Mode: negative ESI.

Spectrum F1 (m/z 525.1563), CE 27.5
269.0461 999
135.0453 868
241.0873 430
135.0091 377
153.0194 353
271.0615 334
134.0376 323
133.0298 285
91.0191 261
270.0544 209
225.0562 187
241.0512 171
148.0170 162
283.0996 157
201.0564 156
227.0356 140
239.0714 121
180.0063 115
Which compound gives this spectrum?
Likely formula C31H26O8 ([M-H]-, ion C31H25O8-). (p = 0.80).
Annotated peaks: 133.0298 = C8H5O2-; 134.0376 = C8H6O2-•; 135.0453 = C8H7O2-; 153.0194 = C7H5O4-; 201.0564 = C12H9O3-; 225.0562 = C14H9O3-; 227.0356 = C13H7O4-; 239.0714 = C15H11O3-; 241.0512 = C14H9O4-; 241.0873 = C15H13O3-; 269.0461 = C15H9O5-; 270.0544 = C15H10O5-•; 271.0615 = C15H11O5-

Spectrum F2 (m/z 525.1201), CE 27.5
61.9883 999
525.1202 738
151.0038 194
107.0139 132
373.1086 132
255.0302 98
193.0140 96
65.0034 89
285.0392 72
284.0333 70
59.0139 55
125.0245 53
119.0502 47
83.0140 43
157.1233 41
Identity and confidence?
Tentative formulas, best first: C18H25N2O16-, score 0.83. Assuming C18H25N2O16-: fragments: 373.1086 C11H21N2O12-, 193.0140 C9H5O5-, 157.1233 C9H17O2-, 125.0245 C6H5O3-, 119.0502 C8H7O-, 83.0140 C4H3O2-, 65.0034 C4HO-, 59.0139 C2H3O2-.

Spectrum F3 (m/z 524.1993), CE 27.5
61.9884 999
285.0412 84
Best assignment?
Tentative formulas, best first: C21H34NO14-, score 0.73.

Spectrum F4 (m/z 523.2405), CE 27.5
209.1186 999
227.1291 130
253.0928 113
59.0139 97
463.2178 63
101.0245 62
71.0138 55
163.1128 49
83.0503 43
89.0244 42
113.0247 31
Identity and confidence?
Tentative formulas, best first: C23H39O13-, score 0.76; C24H35N4O9-, score 0.11. Assuming C23H39O13-: fragment formulas: 463.2178 C21H35O11-, 253.0928 C9H17O8-, 227.1291 C12H19O4-, 209.1186 C12H17O3-, 163.1128 C11H15O-, 101.0245 C4H5O3-, 89.0244 C3H5O3-, 83.0503 C5H7O-, 71.0138 C3H3O2-, 59.0139 C2H3O2-.

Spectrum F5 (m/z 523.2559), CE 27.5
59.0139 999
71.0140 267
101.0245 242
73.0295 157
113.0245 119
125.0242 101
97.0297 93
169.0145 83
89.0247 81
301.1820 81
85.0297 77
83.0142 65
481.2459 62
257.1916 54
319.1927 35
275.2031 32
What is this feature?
Tentative composition C27H39O10-. (p = 0.51).
Annotated peaks: 59.0139 = C2H3O2-; 71.0140 = C3H3O2-; 73.0295 = C3H5O2-; 83.0142 = C4H3O2-; 85.0297 = C4H5O2-; 89.0247 = C3H5O3-; 97.0297 = C5H5O2-; 101.0245 = C4H5O3-; 113.0245 = C5H5O3-; 125.0242 = C6H5O3-; 169.0145 = C7H5O5-; 257.1916 = C18H25O-; 301.1820 = C19H25O3-; 481.2459 = C25H37O9- (loss of C2H2O)

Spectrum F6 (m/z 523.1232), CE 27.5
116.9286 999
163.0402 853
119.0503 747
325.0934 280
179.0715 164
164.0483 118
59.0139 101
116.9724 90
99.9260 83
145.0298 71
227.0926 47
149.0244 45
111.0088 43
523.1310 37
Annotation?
Likely formula C21H28O13 ([M+Cl]-, ion C21H28ClO13-). (p = 0.94).
Annotated peaks: 59.0139 = C2H3O2-; 111.0088 = C5H3O3-; 119.0503 = C8H7O-; 145.0298 = C9H5O2-; 149.0244 = C8H5O3-; 163.0402 = C9H7O3-; 164.0483 = C9H8O3-•; 179.0715 = C10H11O3-; 227.0926 = C11H15O5-; 325.0934 = C15H17O8- (loss of C6H11ClO5)

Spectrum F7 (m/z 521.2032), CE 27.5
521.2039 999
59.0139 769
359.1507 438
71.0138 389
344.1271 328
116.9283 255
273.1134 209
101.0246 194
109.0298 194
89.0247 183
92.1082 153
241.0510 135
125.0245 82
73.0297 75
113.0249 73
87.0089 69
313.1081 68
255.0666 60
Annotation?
Likely Isolariciresinol 9-O-glucoside, COc1cc(C2c3cc(O)c(OC)cc3CC(COC3OC(CO)C(O)C(O)C3O)C2CO)ccc1O or a close isomer (C26H34O11, [M-H]-). Class: Lignan glycosides. (p = 0.83).
Structure candidates for C26H34O11 [M-H]-, most likely first: Isolariciresinol 9-O-glucoside, COc1cc(C2c3cc(O)c(OC)cc3CC(COC3OC(CO)C(O)C(O)C3O)C2CO)ccc1O, p=9%; Isolariciresinol 9'-O-glucoside, COc1cc(C2c3cc(O)c(OC)cc3CC(CO)C2COC2OC(CO)C(O)C(O)C2O)ccc1O, p=6%; none of these, p=85%
Annotated peaks: 59.0139 = C2H3O2-; 71.0138 = C3H3O2-; 73.0297 = C3H5O2-; 87.0089 = C3H3O3-; 89.0247 = C3H5O3-; 101.0246 = C4H5O3-; 109.0298 = C6H5O2-; 113.0249 = C5H5O3-; 125.0245 = C6H5O3-; 241.0510 = C14H9O4-; 255.0666 = C15H11O4-; 273.1134 = C16H17O4-; 313.1081 = C18H17O5-; 344.1271 = C19H20O6-•; 359.1507 = C20H23O6- (loss of C6H10O5); 521.2039 = C26H33O11- precursor

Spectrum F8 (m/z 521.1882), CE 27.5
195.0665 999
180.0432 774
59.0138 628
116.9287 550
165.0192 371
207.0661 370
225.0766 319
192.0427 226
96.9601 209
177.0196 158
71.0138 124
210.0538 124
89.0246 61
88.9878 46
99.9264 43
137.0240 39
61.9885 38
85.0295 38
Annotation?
Tentative composition C22H33O14-. (p = 0.83).
Annotated peaks: 59.0138 = C2H3O2-; 71.0138 = C3H3O2-; 88.9878 = C2HO4-; 89.0246 = C3H5O3-; 165.0192 = C8H5O4-; 177.0196 = C9H5O4-; 180.0432 = C9H8O4-•; 192.0427 = C10H8O4-•; 195.0665 = C10H11O4-; 207.0661 = C11H11O4-; 210.0538 = C10H10O5-•; 225.0766 = C11H13O5-

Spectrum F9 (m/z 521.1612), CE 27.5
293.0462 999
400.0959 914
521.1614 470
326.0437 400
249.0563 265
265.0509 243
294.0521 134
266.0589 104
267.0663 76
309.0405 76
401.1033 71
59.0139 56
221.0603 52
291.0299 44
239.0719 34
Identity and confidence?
Tentative composition C32H25O7-. (p = 0.75).
Annotated peaks: 59.0139 = C2H3O2-; 221.0603 = C15H9O2-; 249.0563 = C16H9O3-; 265.0509 = C16H9O4-; 266.0589 = C16H10O4-•; 267.0663 = C16H11O4-; 293.0462 = C17H9O5-; 309.0405 = C17H9O6-; 326.0437 = C17H10O7-•; 400.0959 = C24H16O6-•; 401.1033 = C24H17O6- (loss of C8H8O); 521.1614 = C32H25O7- precursor

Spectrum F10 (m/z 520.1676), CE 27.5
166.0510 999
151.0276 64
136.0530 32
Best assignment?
Tentative composition C21H30NO14-. (p = 0.84).
Annotated peaks: 166.0510 = C8H8NO3-

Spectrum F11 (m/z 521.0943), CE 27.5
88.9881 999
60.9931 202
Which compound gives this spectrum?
Tentative composition C23H21O14-. (p = 0.52).
Annotated peaks: 60.9931 = CHO3-; 88.9881 = C2HO4-

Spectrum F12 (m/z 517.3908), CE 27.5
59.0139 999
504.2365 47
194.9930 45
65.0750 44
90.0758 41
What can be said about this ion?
Tentative composition C32H53O5-. (p = 0.89).
Structure candidates, most likely first: CC(=O)OC1CC2C3(C)CCC(O)C(C)(C)C3CCC2(C)C2(C)CCC(C3(C)CCC(C(C)(C)O)O3)C12 as [M-H]-, p=8%; gamma-Irigermanal, C=C1CCC(C)C(C)(C)C1CCC(C)=CCCC1(C)C(CCCO)C(=C(C)C=O)CCC1(C)O as [M+HCOO]-, p=3%; none of these, p=89%
Annotated peaks: 59.0139 = C2H3O2-

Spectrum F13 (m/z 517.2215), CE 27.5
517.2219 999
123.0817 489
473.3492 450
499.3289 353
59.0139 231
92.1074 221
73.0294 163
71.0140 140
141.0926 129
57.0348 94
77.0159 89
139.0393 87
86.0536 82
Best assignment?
By mass alone: 141.0926 C8H13O2-, 123.0817 C8H11O-, 73.0294 C3H5O2-, 71.0140 C3H3O2-, 59.0139 C2H3O2-, 57.0348 C3H5O-.

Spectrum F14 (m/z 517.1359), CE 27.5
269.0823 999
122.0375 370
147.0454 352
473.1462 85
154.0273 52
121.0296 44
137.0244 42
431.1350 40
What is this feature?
[M-H]- of C25H26O12; a weak lead is 6'-Malonyl-3-Glu Medicarpin (NMR), COc1ccc2c(c1)OC1c3ccc(OC4OC(COC(=O)CC(=O)O)C(O)C(O)C4O)cc3OCC21 or something close to it. (p = 0.52).
Structure candidates for C25H26O12 [M-H]-, most likely first: 6'-Malonyl-3-Glu Medicarpin (NMR), COc1ccc2c(c1)OC1c3ccc(OC4OC(COC(=O)CC(=O)O)C(O)C(O)C4O)cc3OCC21, p=52%; none of these, p=48%
Annotated peaks: 121.0296 = C7H5O2-; 122.0375 = C7H6O2-•; 137.0244 = C7H5O3-; 147.0454 = C9H7O2-; 269.0823 = C16H13O4-; 431.1350 = C22H23O9- (loss of C3H2O3); 473.1462 = C24H25O10- (loss of CO2)

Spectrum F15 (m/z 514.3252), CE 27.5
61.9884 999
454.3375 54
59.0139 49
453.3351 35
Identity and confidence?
Tentative formulas, best first: C23H48NO11-, score 0.11.

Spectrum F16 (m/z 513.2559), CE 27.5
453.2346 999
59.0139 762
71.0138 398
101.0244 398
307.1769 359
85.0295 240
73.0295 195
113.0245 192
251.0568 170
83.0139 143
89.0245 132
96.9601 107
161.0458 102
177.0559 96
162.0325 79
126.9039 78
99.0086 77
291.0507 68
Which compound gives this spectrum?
Likely formula C20H38O11 ([M+CH3COO]-, ion C22H41O13-). (p = 0.84).
Annotated peaks: 59.0139 = C2H3O2-; 71.0138 = C3H3O2-; 73.0295 = C3H5O2-; 83.0139 = C4H3O2-; 85.0295 = C4H5O2-; 89.0245 = C3H5O3-; 99.0086 = C4H3O3-; 101.0244 = C4H5O3-; 113.0245 = C5H5O3-; 161.0458 = C6H9O5-; 177.0559 = C10H9O3-; 251.0568 = C12H11O6-; 307.1769 = C14H27O7-; 453.2346 = C20H37O11- (loss of C2H4O2)

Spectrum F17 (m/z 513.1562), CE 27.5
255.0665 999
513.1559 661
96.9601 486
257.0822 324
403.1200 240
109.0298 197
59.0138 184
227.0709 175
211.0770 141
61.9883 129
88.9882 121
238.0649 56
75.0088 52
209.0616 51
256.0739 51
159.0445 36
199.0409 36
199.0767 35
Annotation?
Tentative composition C30H25O8-. (p = 0.59).
Annotated peaks: 59.0138 = C2H3O2-; 75.0088 = C2H3O3-; 88.9882 = C2HO4-; 109.0298 = C6H5O2-; 209.0616 = C14H9O2-; 211.0770 = C14H11O2-; 227.0709 = C14H11O3-; 255.0665 = C15H11O4-; 257.0822 = C15H13O4-; 403.1200 = C24H19O6- (loss of C6H6O2); 513.1559 = C30H25O8- precursor

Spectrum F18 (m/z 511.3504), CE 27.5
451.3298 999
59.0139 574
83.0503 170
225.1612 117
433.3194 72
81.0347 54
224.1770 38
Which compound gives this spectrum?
Tentative composition C26H47N4O6-. Class: Lactams. (p = 0.85).
Annotated peaks: 59.0139 = C2H3O2-; 81.0347 = C5H5O-; 83.0503 = C5H7O-; 225.1612 = C12H21N2O2-; 433.3194 = C24H41N4O3- (loss of C2H6O3); 451.3298 = C24H43N4O4- (loss of C2H4O2)

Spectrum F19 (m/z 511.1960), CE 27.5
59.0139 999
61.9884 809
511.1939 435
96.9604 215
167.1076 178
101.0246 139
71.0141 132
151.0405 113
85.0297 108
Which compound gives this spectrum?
Tentative formulas, best first: C20H35N2O11S-, score 0.13. By mass alone: 101.0246 C4H5O3-, 85.0297 C4H5O2-, 71.0141 C3H3O2-, 59.0139 C2H3O2-.

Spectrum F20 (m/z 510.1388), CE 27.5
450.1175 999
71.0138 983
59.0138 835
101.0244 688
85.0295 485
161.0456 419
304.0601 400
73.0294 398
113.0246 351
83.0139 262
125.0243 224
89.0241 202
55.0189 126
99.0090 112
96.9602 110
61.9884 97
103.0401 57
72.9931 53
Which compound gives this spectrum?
[M+Cl]- of C20H29NO12; a weak lead is NC(=O)C(OC1OC(COC2OC(CO)C(O)C(O)C2O)C(O)C(O)C1O)c1ccccc1 or something close to it. (p = 0.53).
Structure candidates for C20H29NO12 [M+Cl]-, most likely first: NC(=O)C(OC1OC(COC2OC(CO)C(O)C(O)C2O)C(O)C(O)C1O)c1ccccc1, p=43%; none of these, p=57%
Annotated peaks: 55.0189 = C3H3O-; 59.0138 = C2H3O2-; 71.0138 = C3H3O2-; 72.9931 = C2HO3-; 73.0294 = C3H5O2-; 83.0139 = C4H3O2-; 85.0295 = C4H5O2-; 89.0241 = C3H5O3-; 99.0090 = C4H3O3-; 101.0244 = C4H5O3-; 103.0401 = C4H7O3-; 113.0246 = C5H5O3-; 125.0243 = C6H5O3-; 161.0456 = C6H9O5-; 304.0601 = C12H15ClNO6-; 450.1175 = C18H25ClNO10- (loss of C2H4O2)

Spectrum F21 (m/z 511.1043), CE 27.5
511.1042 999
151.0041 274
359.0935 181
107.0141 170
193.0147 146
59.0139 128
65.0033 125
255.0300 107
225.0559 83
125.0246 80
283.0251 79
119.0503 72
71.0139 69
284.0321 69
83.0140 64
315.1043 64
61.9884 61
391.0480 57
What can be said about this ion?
Tentative formulas, best first: C29H19O9-, score 0.72. Assuming C29H19O9-: fragment formulas: 391.0480 C21H11O8-, 359.0935 C22H15O5-, 315.1043 C21H15O3-, 225.0559 C14H9O3-, 193.0147 C9H5O5-, 125.0246 C6H5O3-, 119.0503 C8H7O-, 83.0140 C4H3O2-, 71.0139 C3H3O2-, 65.0033 C4HO-, 59.0139 C2H3O2-.

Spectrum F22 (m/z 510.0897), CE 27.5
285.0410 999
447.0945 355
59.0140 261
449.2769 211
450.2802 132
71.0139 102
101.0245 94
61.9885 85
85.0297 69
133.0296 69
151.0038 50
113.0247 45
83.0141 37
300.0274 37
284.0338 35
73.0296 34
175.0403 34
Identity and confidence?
Tentative formulas, best first: C21H20NO14-, score 0.64. The first would be C21H21NO14 as [M-H]-. Assuming C21H20NO14-: fragment formulas: 285.0410 C15H9O6-, 133.0296 C8H5O2-, 113.0247 C5H5O3-, 101.0245 C4H5O3-, 85.0297 C4H5O2-, 71.0139 C3H3O2-, 59.0140 C2H3O2-.

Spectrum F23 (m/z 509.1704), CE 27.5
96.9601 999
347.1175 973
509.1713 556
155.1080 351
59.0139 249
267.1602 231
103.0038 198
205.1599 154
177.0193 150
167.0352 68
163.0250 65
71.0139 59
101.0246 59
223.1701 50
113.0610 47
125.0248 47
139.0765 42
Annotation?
Tentative formulas, best first: C21H33O12S-, score 0.13. Mass differences fit C6H10O5 to 347.1175. By mass alone: 155.1080 C9H15O2-, 103.0038 C3H3O4-, 101.0246 C4H5O3-, 71.0139 C3H3O2-, 59.0139 C2H3O2-.

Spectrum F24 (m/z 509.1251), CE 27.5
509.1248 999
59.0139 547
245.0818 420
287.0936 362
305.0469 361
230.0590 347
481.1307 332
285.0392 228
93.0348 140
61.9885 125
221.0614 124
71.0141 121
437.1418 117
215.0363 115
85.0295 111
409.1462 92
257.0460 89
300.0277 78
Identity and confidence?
Mass differences fit CO to 481.1307. By mass alone: 93.0348 C6H5O-, 85.0295 C4H5O2-, 71.0141 C3H3O2-, 59.0139 C2H3O2-. Possible markers: 93.0348 (phenolate).

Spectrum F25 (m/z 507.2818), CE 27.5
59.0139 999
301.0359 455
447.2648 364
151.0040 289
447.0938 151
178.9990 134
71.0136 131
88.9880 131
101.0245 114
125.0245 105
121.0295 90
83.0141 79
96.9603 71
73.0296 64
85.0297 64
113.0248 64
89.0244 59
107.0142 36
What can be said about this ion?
By mass alone: 125.0245 C6H5O3-, 113.0248 C5H5O3-, 101.0245 C4H5O3-, 89.0244 C3H5O3-, 85.0297 C4H5O2-, 83.0141 C4H3O2-, 73.0296 C3H5O2-, 71.0136 C3H3O2-, 59.0139 C2H3O2-.

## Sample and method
Source given for the study: Cercis glabra
Acquired on: Q Exactive
Project: Reference metabolome of Cercis glabra, several tissues, redundant spectra removed
